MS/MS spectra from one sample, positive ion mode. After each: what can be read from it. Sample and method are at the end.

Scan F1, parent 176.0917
strong (>30%): 84.044 [C4H6NO+ (loss of C3H8O3)] 116.070 [C5H10NO2+ (loss of C2H4O2)]
medium (5-30%): 56.049 [C3H6N+] 144.065 [C6H10NO3+ (loss of CH4O)] 125.002 97.007 106.992 55.934 148.076
weak (<5%): 159.065 [C7H11O4+ (loss of NH3)] 176.091 [C7H14NO4+ (precursor)] 90.971 114.971 158.081 71.049 99.044
Assignment: [M+H]+ of C7H13NO4; best candidate, uncertain: dimethyl 2-aminopentanedioate, COC(=O)CCC(N)C(=O)OC. Class: Carboxylic acids and derivatives. RT 65 s.
Possible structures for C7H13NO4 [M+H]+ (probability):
- 0.65 dimethyl 2-aminopentanedioate, COC(=O)CCC(N)C(=O)OC
- 0.35 other

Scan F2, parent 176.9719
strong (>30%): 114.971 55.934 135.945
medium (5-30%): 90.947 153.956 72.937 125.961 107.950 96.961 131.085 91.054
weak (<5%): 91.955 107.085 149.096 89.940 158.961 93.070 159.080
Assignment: Reads as inorganic or metal-containing ion. RT 74 s.

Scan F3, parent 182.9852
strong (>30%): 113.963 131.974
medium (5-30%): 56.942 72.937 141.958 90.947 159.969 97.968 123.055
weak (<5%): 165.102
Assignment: Reads as inorganic or metal-containing ion. RT 59 s.

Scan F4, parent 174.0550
strong (>30%): 174.055 [C10H8NO2+ (precursor)]
medium (5-30%): 146.060 [C9H8NO+ (loss of CO)] 130.065 [C9H8N+ (loss of CO2)]
weak (<5%): 128.049 [C9H6N+ (loss of CH2O2)] 114.055 95.085 86.060 118.065 [C8H8N+ (loss of C2O2)] 146.096 156.138 156.065 132.081 128.070 132.065 72.044 97.065 83.049 69.033 [C4H5O+]
Assignment: [M+H]+ of C10H7NO2; best candidate, uncertain: Quinoline-3-carboxylic acid, O=C(O)c1cnc2ccccc2c1. Class: Quinolines and derivatives. RT 71 s.
Possible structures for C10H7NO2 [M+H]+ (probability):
- 0.58 Quinoline-3-carboxylic acid, O=C(O)c1cnc2ccccc2c1
- 0.07 4-quinolinecarboxylic acid, O=C(O)c1ccnc2ccccc12
- 0.05 isoquinolin-4-yl formate, O=COc1cncc2ccccc12
- 0.30 other

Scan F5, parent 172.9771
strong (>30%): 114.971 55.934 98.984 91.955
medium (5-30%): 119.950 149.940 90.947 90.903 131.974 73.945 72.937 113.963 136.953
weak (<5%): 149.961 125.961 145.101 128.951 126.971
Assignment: Reads as inorganic or metal-containing ion. RT 56 s.

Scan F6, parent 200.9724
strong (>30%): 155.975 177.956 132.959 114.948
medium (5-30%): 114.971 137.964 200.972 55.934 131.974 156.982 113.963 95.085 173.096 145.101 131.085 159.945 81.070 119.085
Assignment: Reads as inorganic or metal-containing ion. RT 56 s.

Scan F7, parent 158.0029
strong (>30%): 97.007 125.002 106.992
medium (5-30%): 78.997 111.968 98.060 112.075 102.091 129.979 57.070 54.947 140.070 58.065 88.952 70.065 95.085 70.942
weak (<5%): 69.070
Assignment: Formula: undetermined. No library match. RT 56 s.

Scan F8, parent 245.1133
strong (>30%): 116.070 [C5H10NO2+] 70.065 [C4H8N+] 228.086 [C10H14NO5+ (loss of NH3)]
medium (5-30%): 84.044 [C4H6NO+] 245.113 [C10H17N2O5+ (precursor)] 130.050 [C5H8NO3+]
weak (<5%): 199.108
Assignment: [M+H]+ of C10H16N2O5; best candidate, uncertain: gamma-Glutamylproline, NC(CCC(=O)N1CCCC1C(=O)O)C(=O)O. Class: Carboxylic acids and derivatives. RT 61 s.
Possible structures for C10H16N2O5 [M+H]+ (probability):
- 0.62 gamma-Glutamylproline, NC(CCC(=O)N1CCCC1C(=O)O)C(=O)O
- 0.04 Glu-Pro, NC(CCC(=O)O)C(=O)N1CCCC1C(=O)O
- 0.34 other

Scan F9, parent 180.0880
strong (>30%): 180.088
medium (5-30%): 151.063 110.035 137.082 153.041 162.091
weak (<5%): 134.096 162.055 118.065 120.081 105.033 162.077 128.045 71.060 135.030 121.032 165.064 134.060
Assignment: The ion is C7H10N5O+. This scan alone may not settle the call. RT 71 s.

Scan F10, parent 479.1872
strong (>30%): 138.055 [C7H8NO2+] 204.086 [C8H14NO5+] 186.076 [C8H12NO4+] 168.065 [C8H10NO3+]
medium (5-30%): 126.055 [C6H8NO2+] 144.065 [C6H10NO3+] 276.108 [C11H18NO7+] 222.097 [C8H16NO6+]
weak (<5%): 479.186 [C19H31N2O12+ (precursor)] 84.044
Assignment: [M+H-H2O]+ of C19H32N2O13; probably (NAG)(NAM)-None, CC(=O)NC1C(OC2C(CO)OC(O)C(NC(C)=O)C2OC(C)C(=O)O)OC(CO)C(O)C1O or a near isomer. Class: Organooxygen compounds. RT 65 s.
Possible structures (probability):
- 0.48 (NAG)(NAM)-None, CC(=O)NC1C(OC2C(CO)OC(O)C(NC(C)=O)C2OC(C)C(=O)O)OC(CO)C(O)C1O as [M+H-H2O]+
- 0.07 (NAG)(anNAM)-None, CC(=O)NC1C(OC2C3COC(O3)C(NC(C)=O)C2OC(C)C(=O)O)OC(CO)C(O)C1O as [M+H]+
- 0.07 beta-MurNAc-(1->4)-GlcpNAc, CC(=O)NC1C(O)OC(CO)C(OC2OC(CO)C(O)C(OC(C)C(=O)O)C2NC(C)=O)C1O as [M+H-H2O]+
- 0.03 CC(=O)NC1C(OC(=O)C(C)OC2C(O)C(CO)OC(O)C2NC(C)=O)OC(CO)C(O)C1O as [M+H-H2O]+
- 0.35 other

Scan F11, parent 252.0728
strong (>30%): 252.073 [C9H10N5O4+ (precursor)] 162.077 [C7H8N5+ (loss of C2H2O4)] 192.051 [C7H6N5O2+ (loss of C2H4O2)] 136.062 [C5H6N5+]
medium (5-30%): 188.057 [C8H6N5O+ (loss of CH2O2 + H2O)] 234.062 [C9H8N5O3+ (loss of H2O)] 206.067 [C8H8N5O2+ (loss of CH2O2)] 207.076 106.029 [C6H4NO+] 148.062 [C6H6N5+]
weak (<5%): 234.112 124.039 [C6H6NO2+] 84.081 169.945 197.940 192.102
Assignment: [M+H]+ of C9H9N5O4; best candidate, uncertain: 2-(9H-purin-6-ylamino)butanedioic acid, O=C(O)CC(Nc1ncnc2[nH]cnc12)C(=O)O. Class: Carboxylic acids and derivatives. RT 64 s.
Possible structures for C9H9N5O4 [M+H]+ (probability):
- 0.69 2-(9H-purin-6-ylamino)butanedioic acid, O=C(O)CC(Nc1ncnc2[nH]cnc12)C(=O)O
- 0.31 other

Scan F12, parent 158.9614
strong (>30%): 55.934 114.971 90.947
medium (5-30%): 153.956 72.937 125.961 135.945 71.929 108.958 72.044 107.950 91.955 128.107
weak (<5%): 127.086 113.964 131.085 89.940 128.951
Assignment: Reads as inorganic or metal-containing ion. RT 64 s.

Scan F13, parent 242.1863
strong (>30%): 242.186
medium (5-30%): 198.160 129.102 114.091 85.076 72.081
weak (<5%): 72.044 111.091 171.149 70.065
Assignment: Tentative formulas, best first: C12H24N3O2+, score 0.87. Under C12H24N3O2+: fragments: 198.160 C10H20N3O+, 171.149 C9H19N2O+, 129.102 C6H13N2O+, 114.091 C6H12NO+, 111.091 C6H11N2+, 85.076 C4H9N2+, 72.081 C4H10N+, 72.044 C3H6NO+, 70.065 C4H8N+. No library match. RT 69 s.

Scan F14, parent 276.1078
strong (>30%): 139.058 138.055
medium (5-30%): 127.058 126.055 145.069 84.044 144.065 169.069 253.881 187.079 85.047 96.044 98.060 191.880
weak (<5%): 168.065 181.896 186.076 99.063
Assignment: The ion is C11H18NO7+. Much of the strong signal is not assigned to this ion. RT 67 s.

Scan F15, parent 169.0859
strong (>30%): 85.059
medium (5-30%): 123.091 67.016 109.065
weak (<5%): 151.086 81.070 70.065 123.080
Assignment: Ion formula probably C9H13O3+. Much of the strong signal is not assigned to this ion. RT 58 s.

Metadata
Mass spectrometer: Orbitrap Fusion Lumos
Material: algal extract
Method: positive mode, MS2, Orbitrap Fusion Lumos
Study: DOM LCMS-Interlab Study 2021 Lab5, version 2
